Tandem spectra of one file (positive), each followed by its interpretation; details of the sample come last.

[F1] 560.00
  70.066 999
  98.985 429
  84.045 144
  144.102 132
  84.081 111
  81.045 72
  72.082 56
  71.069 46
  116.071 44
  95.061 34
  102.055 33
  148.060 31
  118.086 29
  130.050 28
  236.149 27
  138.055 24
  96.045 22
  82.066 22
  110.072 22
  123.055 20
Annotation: Likely inorganic or metal-containing ion. This scan alone may not settle the call. It comes off at 1.9 min.

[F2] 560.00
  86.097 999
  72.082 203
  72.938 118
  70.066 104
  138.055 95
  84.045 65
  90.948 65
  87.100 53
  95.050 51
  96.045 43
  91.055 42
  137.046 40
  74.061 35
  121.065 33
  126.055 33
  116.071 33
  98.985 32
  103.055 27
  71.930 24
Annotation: Likely inorganic or metal-containing ion. This scan alone may not settle the call. It comes off at 2.8 min.

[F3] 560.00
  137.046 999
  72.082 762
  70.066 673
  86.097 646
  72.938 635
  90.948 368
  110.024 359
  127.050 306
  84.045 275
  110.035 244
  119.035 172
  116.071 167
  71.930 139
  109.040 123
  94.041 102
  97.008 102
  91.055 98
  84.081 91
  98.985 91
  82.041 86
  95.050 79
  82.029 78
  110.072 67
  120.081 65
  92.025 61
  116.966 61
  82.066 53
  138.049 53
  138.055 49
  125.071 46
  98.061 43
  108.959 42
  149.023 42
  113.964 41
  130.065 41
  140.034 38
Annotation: Likely inorganic or metal-containing ion. This scan alone may not settle the call. It comes off at 3.2 min.

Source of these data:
MS platform: Q Exactive
This injection: material: sewage sludge
Project: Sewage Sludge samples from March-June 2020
